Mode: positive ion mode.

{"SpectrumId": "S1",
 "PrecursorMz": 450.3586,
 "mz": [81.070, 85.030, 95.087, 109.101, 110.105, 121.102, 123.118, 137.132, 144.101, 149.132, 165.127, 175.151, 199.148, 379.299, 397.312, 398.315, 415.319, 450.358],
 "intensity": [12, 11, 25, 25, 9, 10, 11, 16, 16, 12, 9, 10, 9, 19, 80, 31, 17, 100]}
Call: Tentative composition C27H48NO4+. Observed at 413 s.

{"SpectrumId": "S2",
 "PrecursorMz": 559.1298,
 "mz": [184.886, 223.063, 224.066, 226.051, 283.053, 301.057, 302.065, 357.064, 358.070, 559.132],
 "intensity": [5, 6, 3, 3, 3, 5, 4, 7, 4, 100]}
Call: Reads as siloxane background ion. A better scan would help confirm this. Confidence 0.93. Observed at 520 s.

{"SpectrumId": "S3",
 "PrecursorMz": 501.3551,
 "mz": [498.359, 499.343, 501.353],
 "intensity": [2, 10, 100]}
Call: Tentative composition C29H50NaO5+. A better scan would help confirm this. Observed at 451 s.

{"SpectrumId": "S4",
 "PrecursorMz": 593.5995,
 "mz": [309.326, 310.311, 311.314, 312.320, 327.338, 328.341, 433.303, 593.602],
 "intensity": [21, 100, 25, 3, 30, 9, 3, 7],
 "annotation": ["C20H41N2+", "C20H40NO+", "", "", "C20H43N2O+", "", "", "C38H77N2O2+ (precursor)"]}
Call: [M+H]+ of C38H76N2O2; probably CCCCCCCCCCCCCCCCCC(=O)NCCNC(=O)CCCCCCCCCCCCCCCCC or a near isomer. Class: Fatty Acyls. Confidence 0.75. Observed at 600 s.
Possible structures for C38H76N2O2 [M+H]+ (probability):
  CCCCCCCCCCCCCCCCCC(=O)NCCNC(=O)CCCCCCCCCCCCCCCCC (75%)
  not listed (25%)

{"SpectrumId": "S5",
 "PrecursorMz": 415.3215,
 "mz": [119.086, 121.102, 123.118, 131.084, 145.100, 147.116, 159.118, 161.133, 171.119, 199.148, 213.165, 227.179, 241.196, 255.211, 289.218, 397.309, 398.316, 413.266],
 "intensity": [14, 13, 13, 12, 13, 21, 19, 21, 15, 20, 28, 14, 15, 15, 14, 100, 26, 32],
 "annotation": ["C9H11+", "", "C9H15+", "", "", "C11H15+", "C12H15+", "C12H17+", "", "C15H19+", "", "C17H23+", "C18H25+", "C19H27+", "", "C27H41O2+ loss of H2O", "", ""]}
Call: Composition C27H43O3+; not identified further. Class: Steroids and steroid derivatives. A better scan would help confirm this. Confidence 0.98. Observed at 389 s.

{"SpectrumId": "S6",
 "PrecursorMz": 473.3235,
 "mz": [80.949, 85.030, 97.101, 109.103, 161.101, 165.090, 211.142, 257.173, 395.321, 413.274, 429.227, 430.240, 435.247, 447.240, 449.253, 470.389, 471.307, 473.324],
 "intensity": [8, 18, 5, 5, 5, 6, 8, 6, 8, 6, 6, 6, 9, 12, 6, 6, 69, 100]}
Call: Composition C27H46NaO5+; not identified further. A better scan would help confirm this. Observed at 390 s.

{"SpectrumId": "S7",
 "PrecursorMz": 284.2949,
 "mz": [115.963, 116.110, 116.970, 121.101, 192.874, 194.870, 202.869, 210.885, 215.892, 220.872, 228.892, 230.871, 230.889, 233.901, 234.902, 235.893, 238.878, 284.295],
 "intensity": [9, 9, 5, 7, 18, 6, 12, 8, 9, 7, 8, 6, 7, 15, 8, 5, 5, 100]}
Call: Reads as inorganic or metal-containing ion. Confidence 0.80. Observed at 527 s.

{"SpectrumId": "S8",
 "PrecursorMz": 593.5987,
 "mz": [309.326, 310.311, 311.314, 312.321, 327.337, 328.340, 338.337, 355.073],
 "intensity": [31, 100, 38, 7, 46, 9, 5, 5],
 "annotation": ["C20H41N2+", "C20H40NO+", "", "", "C20H43N2O+", "", "", ""]}
Call: [M+H]+ of C38H76N2O2; probably CCCCCCCCCCCCCCCCCC(=O)NCCNC(=O)CCCCCCCCCCCCCCCCC or a near isomer. Class: Fatty Acyls. Confidence 0.75. Observed at 556 s.
Possible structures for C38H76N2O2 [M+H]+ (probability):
  CCCCCCCCCCCCCCCCCC(=O)NCCNC(=O)CCCCCCCCCCCCCCCCC (75%)
  not listed (25%)

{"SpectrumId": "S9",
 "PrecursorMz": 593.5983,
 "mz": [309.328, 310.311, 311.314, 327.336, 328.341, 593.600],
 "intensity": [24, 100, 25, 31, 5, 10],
 "annotation": ["C20H41N2+", "C20H40NO+", "", "C20H43N2O+", "", "C38H77N2O2+ (precursor)"]}
Call: [M+H]+ of C38H76N2O2; probably CCCCCCCCCCCCCCCCCC(=O)NCCNC(=O)CCCCCCCCCCCCCCCCC or a near isomer. Class: Fatty Acyls. Confidence 0.75. Observed at 568 s.
Possible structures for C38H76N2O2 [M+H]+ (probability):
  CCCCCCCCCCCCCCCCCC(=O)NCCNC(=O)CCCCCCCCCCCCCCCCC (75%)
  not listed (25%)

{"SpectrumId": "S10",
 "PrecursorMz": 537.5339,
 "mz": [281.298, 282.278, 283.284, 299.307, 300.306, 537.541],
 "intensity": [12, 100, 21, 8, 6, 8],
 "annotation": ["", "C18H36NO+", "", "C18H39N2O+", "", "C34H69N2O2+ (precursor)"]}
Call: [M+H]+ of C34H68N2O2; a weak lead is N-[2-(hexadecanoylamino)ethyl]hexadecanamide, CCCCCCCCCCCCCCCC(=O)NCCNC(=O)CCCCCCCCCCCCCCC or something close to it. Class: Fatty Acyls. Confidence 0.68. Observed at 562 s.
Possible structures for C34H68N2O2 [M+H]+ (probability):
  N-[2-(hexadecanoylamino)ethyl]hexadecanamide, CCCCCCCCCCCCCCCC(=O)NCCNC(=O)CCCCCCCCCCCCCCC (68%)
  not listed (32%)

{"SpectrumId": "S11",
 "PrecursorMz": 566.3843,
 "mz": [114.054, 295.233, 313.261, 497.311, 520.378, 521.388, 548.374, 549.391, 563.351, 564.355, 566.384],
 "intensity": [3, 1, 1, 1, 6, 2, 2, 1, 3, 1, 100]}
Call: Losses from the precursor: H2O to 548.374, CH2O2 to 520.378. Observed at 401 s.

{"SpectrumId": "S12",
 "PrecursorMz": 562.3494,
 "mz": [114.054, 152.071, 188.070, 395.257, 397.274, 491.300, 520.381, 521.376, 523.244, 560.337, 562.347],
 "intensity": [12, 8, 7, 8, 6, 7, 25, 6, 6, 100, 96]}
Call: Composition C33H49NNaO5+; not identified further. A better scan would help confirm this. Observed at 401 s.

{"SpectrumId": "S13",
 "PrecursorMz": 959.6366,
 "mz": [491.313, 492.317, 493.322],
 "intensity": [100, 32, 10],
 "annotation": ["C30H44NaO4+", "", ""]}
Call: Tentative composition C60H88NaO8+. Confidence 0.81. Observed at 481 s.

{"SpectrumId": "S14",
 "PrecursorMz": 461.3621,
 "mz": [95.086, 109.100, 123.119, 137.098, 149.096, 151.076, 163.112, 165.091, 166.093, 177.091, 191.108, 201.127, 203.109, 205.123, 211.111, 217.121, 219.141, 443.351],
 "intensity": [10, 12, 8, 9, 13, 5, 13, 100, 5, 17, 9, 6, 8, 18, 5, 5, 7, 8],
 "annotation": ["C7H11+", "C8H13+", "", "", "C10H13O+", "C9H11O2+", "C11H15O+", "C10H13O2+", "", "C11H13O2+", "", "C14H17O+", "", "", "C15H15O+", "", "", "C29H47O3+ loss of H2O"]}
Call: Ion C29H49O4+, likely [M+H]+ of C29H48O4; structure open. Class: Prenol lipids. Confidence 0.84. Observed at 458 s.
Possible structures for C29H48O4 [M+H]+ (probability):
  13'-carboxy-alpha-tocopherol, Cc1c(C)c2c(c(C)c1O)CCC(C)(CCCC(C)CCCC(C)CCCC(C)C(=O)O)O2 (47%)
  Cc1c(O)cc2c(c1C)OC(C)(CCCC(C)C(CCC(C)CCCC(C)C)C(=O)O)CC2 (5%)
  not listed (48%)

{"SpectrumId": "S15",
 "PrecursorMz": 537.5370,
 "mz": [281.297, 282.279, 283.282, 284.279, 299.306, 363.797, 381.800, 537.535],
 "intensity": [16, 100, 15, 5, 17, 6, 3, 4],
 "annotation": ["", "C18H36NO+", "", "", "C18H39N2O+", "", "", "C34H69N2O2+ (precursor)"]}
Call: [M+H]+ of C34H68N2O2; a weak lead is N-[2-(hexadecanoylamino)ethyl]hexadecanamide, CCCCCCCCCCCCCCCC(=O)NCCNC(=O)CCCCCCCCCCCCCCC or something close to it. Class: Fatty Acyls. Confidence 0.68. Observed at 589 s.
Possible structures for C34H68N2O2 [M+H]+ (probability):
  N-[2-(hexadecanoylamino)ethyl]hexadecanamide, CCCCCCCCCCCCCCCC(=O)NCCNC(=O)CCCCCCCCCCCCCCC (68%)
  not listed (32%)

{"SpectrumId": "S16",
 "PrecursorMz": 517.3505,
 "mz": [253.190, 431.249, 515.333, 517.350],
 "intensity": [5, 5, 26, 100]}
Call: Tentative composition C29H50NaO6+. A better scan would help confirm this. Observed at 378 s.

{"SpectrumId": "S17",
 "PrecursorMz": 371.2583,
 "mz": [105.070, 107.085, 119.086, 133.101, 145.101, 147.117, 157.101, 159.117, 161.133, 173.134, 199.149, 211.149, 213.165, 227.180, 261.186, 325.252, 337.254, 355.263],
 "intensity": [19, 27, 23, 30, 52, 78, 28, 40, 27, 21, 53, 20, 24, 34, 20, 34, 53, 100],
 "annotation": ["C8H9+", "C8H11+", "C9H11+", "C10H13+", "C11H13+", "C11H15+", "C12H13+", "C12H15+", "C12H17+", "", "C15H19+", "C16H19+", "", "C17H23+", "C17H25O2+", "C23H33O+ loss of CH2O2", "", ""]}
Call: Composition C24H35O3+; not identified further. Class: Steroids and steroid derivatives. Confidence 1.00. Observed at 370 s.

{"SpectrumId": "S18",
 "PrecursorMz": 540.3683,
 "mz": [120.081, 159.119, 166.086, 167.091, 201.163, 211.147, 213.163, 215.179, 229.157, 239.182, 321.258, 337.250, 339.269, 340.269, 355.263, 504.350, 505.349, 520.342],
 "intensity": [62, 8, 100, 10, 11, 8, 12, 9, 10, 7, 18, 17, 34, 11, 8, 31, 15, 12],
 "annotation": ["C8H10N+ phenylalanine immonium", "", "C9H12NO2+ from *NC(Cc1ccccc1)C(=O)O", "", "C15H21+", "", "", "C16H23+", "", "", "C24H33+", "", "C24H35O+", "", "C24H35O2+", "", "", ""]}
Call: [M+H]+ of C33H49NO5, probably Phe-DCA, CC(CCC(=O)NC(Cc1ccccc1)C(=O)O)C1CCC2C3CCC4CC(O)CCC4(C)C3CC(O)C12C. Class: Steroids and steroid derivatives. Confidence 0.71. Observed at 401 s.
Possible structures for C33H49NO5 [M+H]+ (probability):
  Phe-DCA, CC(CCC(=O)NC(Cc1ccccc1)C(=O)O)C1CCC2C3CCC4CC(O)CCC4(C)C3CC(O)C12C (71%)
  Phenylalanine conjugated chenodeoxycholic acid, CC(CCC(=O)NC(Cc1ccccc1)C(=O)O)C1CCC2C3C(O)CC4CC(O)CCC4(C)C3CCC12C (4%)
  not listed (25%)

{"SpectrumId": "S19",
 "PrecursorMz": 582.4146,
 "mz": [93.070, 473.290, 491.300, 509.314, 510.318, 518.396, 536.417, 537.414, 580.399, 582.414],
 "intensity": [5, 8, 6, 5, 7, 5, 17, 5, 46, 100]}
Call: Low-mass fragments fit 93.070 C7H9+. Ranked ion formulas (unconfirmed): C29H61NO8P+, score 0.27. Observed at 404 s.

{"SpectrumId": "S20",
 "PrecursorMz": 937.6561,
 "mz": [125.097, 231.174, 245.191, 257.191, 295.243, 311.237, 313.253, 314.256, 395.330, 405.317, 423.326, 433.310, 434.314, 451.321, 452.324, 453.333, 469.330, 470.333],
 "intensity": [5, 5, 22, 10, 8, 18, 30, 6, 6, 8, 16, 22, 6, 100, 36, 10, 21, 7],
 "annotation": ["C8H13O+", "C16H23O+", "C17H25O+", "", "C22H31+", "C22H31O+", "C22H33O+", "", "C28H43O+", "C29H41O+", "C29H43O2+", "C30H41O2+", "", "C30H43O3+", "", "", "C30H45O4+", ""]}
Call: Tentative composition C60H89O8+. Confidence 0.69. Observed at 481 s.

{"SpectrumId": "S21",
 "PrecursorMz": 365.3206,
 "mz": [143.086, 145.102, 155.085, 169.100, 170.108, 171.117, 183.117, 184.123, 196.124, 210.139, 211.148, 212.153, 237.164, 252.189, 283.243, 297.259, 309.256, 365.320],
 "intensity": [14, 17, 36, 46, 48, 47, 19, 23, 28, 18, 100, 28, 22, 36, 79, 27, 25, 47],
 "annotation": ["C11H11+", "C11H13+", "C12H11+", "", "", "C13H15+", "C14H15+", "", "C15H16+•", "", "C16H19+", "", "C18H21+", "", "C21H31+ loss of C6H10", "C22H33+ loss of C5H8", "", "C27H41+ (precursor)"]}
Call: Tentative composition C27H41+. Confidence 0.75. Observed at 422 s.
Possible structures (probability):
  Cc1cc2c(c3c1C(C(C)CCCC(C)C)CC3)CCC1CC(O)CCC21C as [M+H-H2O]+ (9%)
  Cc1c2c(cc3c1CCC1(C)C3CCC1C(C)CCCC(C)C)C=CCC2 as [M+H]+ (5%)
  not listed (86%)

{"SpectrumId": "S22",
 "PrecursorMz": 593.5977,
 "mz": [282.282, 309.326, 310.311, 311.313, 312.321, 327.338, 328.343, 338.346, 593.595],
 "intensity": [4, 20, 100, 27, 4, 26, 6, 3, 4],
 "annotation": ["", "C20H41N2+", "C20H40NO+", "", "", "C20H43N2O+", "", "", "C38H77N2O2+ (precursor)"]}
Call: [M+H]+ of C38H76N2O2; probably CCCCCCCCCCCCCCCCCC(=O)NCCNC(=O)CCCCCCCCCCCCCCCCC or a near isomer. Class: Fatty Acyls. Confidence 0.75. Observed at 566 s.
Possible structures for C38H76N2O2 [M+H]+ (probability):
  CCCCCCCCCCCCCCCCCC(=O)NCCNC(=O)CCCCCCCCCCCCCCCCC (75%)
  not listed (25%)

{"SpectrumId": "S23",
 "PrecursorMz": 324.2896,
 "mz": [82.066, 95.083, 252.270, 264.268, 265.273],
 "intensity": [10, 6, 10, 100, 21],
 "annotation": ["C5H8N+", "", "", "C18H34N+ loss of C2H4O2", ""]}
Call: Likely the lipid Cer 20:1;O2 (C20H39NO3, [M+H-H2O]+). Confidence 0.74. Observed at 441 s.

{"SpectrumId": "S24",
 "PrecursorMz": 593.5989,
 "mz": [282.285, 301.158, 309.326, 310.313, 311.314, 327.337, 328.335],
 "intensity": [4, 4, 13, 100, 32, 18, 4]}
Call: Tentative composition C38H77N2O2+. This spectrum alone may not be enough to confirm it. Observed at 558 s.

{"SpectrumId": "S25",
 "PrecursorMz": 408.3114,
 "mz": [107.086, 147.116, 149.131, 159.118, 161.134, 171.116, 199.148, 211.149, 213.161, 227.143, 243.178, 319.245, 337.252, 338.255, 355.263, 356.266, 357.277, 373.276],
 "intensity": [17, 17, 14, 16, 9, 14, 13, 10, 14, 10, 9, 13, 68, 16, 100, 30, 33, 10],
 "annotation": ["C8H11+", "C11H15+", "", "", "", "C13H15+", "C15H19+", "C16H19+", "", "", "", "", "C24H33O+ loss of H9NO3", "", "C24H35O2+ loss of 2 H2O + NH3", "", "", ""]}
Call: [M+NH4]+ of C24H38O4; a weak lead is 7alpha-hydroxy-3-oxo-5beta-cholan-24-oate, CC(CCC(=O)O)C1CCC2C3C(O)CC4CC(=O)CCC4(C)C3CCC12C or something close to it. Class: Steroids and steroid derivatives. A better scan would help confirm this. Confidence 0.64. Observed at 386 s.
Possible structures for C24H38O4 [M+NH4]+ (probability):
  Apocholic acid, CC(CCC(=O)O)C1CCC2=C3CCC4CC(O)CCC4(C)C3CC(O)C21C (30%)
  7alpha-hydroxy-3-oxo-5beta-cholan-24-oate, CC(CCC(=O)O)C1CCC2C3C(O)CC4CC(=O)CCC4(C)C3CCC12C (10%)
  not listed (60%)

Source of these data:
Sample origin: Acinonyx jubatus
MS platform: maXis
Material: feces
Method: C18 positive ESI maXis
Treatment: diet change to new meat diet
Time: DAY 13
Health: healthy
Data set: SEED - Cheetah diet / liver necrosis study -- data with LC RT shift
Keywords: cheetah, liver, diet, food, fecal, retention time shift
